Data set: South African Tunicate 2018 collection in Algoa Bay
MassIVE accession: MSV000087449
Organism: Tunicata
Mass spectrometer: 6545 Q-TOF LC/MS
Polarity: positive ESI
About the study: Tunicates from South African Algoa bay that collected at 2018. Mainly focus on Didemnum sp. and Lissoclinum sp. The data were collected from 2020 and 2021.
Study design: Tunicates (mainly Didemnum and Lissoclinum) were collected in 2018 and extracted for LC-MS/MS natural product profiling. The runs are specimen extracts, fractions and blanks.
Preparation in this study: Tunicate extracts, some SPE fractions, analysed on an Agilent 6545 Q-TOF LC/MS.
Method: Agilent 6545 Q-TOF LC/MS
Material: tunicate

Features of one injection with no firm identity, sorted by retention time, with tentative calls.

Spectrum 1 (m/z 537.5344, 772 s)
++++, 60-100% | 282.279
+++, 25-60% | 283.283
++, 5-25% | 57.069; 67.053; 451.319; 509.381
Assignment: C34H69N2O2+; most likely C34H68N2O2 as [M+H]+. No structure assigned. Likely class: Fatty Acyls. A better scan would help confirm this. Confidence 0.74.
Ranked candidates for C34H68N2O2 [M+H]+: N-[2-(hexadecanoylamino)ethyl]hexadecanamide, CCCCCCCCCCCCCCCC(=O)NCCNC(=O)CCCCCCCCCCCCCCC 0.25; N-[4-(tetradecanoylamino)butyl]hexadecanamide, CCCCCCCCCCCCCCCC(=O)NCCCCNC(=O)CCCCCCCCCCCCC 0.05; 2-hexyl-N-[2-(2-hexyldecanoylamino)ethyl]decanamide, CCCCCCCCC(CCCCCC)C(=O)NCCNC(=O)C(CCCCCC)CCCCCCCC 0.03; not listed 0.67

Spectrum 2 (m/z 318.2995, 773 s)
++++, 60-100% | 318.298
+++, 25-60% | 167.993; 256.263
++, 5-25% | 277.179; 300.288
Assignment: Neutral losses: H2O to 300.288. Composition C18H40NO3+; not identified further.

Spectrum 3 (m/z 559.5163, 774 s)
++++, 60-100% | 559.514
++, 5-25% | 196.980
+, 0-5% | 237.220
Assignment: Ion formula probably C34H68N2NaO2+. This ion alone may not settle the call.

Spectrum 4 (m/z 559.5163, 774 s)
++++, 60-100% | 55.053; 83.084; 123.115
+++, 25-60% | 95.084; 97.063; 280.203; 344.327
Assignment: Ion formula probably C34H68N2NaO2+. This ion alone may not settle the call. Confidence 0.75.

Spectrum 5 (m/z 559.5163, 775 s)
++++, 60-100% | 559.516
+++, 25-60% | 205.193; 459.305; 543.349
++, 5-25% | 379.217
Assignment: Composition C34H68N2NaO2+; not identified further. This ion alone may not settle the call.

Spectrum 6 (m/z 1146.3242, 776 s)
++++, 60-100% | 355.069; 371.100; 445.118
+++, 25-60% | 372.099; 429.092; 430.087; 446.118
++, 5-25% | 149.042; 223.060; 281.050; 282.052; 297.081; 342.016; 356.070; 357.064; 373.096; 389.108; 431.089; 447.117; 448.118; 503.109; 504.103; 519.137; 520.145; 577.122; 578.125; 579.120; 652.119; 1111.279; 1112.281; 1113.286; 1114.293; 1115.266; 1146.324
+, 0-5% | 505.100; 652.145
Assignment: Reads as siloxane background ion. A better scan would help confirm this. Confidence 0.93.

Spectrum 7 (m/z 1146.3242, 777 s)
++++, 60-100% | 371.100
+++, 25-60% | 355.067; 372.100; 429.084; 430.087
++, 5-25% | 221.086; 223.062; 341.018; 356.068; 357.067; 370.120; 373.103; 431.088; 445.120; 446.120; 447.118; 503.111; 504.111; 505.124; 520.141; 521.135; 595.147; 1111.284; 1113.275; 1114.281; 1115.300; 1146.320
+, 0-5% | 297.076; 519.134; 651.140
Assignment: Reads as siloxane background ion. A better scan would help confirm this. Confidence 0.93.

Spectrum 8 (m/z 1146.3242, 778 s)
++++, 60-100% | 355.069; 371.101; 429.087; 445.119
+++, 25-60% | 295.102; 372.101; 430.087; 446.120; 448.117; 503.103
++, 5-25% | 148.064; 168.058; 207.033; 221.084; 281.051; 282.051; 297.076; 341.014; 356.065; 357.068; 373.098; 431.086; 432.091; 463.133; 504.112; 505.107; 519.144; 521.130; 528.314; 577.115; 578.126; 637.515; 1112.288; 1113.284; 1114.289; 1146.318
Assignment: Reads as siloxane background ion. A better scan would help confirm this. Confidence 0.93.

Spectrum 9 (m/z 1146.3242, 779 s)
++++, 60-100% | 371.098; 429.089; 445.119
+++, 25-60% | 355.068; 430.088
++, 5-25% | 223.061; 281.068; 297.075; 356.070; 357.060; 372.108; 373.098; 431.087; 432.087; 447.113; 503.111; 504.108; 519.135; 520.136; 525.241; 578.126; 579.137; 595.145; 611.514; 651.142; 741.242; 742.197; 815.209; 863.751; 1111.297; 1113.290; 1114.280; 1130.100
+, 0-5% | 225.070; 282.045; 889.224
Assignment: Reads as siloxane background ion. A better scan would help confirm this. Confidence 0.93.

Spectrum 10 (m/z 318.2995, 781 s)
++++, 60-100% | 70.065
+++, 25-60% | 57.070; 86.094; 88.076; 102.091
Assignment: C18H40NO3+; most likely C18H39NO3 as [M+H]+. No structure assigned. Confidence 0.73.

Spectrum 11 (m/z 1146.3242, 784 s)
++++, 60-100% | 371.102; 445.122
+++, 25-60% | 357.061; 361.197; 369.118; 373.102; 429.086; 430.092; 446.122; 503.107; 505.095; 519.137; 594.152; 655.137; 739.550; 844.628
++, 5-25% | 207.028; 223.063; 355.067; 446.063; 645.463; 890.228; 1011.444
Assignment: Reads as siloxane background ion. A better scan would help confirm this. Confidence 0.93.

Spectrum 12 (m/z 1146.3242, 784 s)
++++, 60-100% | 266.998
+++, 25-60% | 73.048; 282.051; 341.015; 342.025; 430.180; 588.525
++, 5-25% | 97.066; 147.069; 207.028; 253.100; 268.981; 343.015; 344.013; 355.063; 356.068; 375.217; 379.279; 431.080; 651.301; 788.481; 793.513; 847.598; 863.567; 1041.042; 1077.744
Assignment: Reads as siloxane background ion. A better scan would help confirm this. Confidence 0.93.

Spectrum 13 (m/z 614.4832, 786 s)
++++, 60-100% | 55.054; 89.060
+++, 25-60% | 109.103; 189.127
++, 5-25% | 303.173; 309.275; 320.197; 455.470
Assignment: Ion formula probably C31H68NO10+. Confidence 0.57.
Ranked candidates for C31H64O10 [M+NH4]+: CCCCCCCCCCCCCOCCOCCOCCOCCOCCOCCOCCOCCOCCO 0.30; not listed 0.70

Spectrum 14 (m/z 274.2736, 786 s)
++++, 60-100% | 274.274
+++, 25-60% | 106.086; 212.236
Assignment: Ion formula probably C16H36NO2+. Confidence 0.89.
Ranked candidates: Palmitic acid, CCCCCCCCCCCCCCCC(=O)O as [M+NH4]+ 0.26; 2-[2-(dodecylamino)ethoxy]ethanol, CCCCCCCCCCCCNCCOCCO as [M+H]+ 0.06; not listed 0.68

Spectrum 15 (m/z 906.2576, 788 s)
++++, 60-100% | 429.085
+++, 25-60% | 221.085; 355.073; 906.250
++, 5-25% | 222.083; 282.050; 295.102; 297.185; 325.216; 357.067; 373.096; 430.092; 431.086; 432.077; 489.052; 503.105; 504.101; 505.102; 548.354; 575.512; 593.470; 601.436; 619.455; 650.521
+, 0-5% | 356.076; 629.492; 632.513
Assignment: Reads as siloxane background ion. A better scan would help confirm this. Confidence 0.93.

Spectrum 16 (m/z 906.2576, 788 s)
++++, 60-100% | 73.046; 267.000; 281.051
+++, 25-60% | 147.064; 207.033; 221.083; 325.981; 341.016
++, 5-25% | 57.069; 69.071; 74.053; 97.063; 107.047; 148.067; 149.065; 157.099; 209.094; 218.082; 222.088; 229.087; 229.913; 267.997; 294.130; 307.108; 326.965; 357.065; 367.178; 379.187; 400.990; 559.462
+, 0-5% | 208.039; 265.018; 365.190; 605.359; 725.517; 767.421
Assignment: Reads as siloxane background ion. Confidence 0.95.
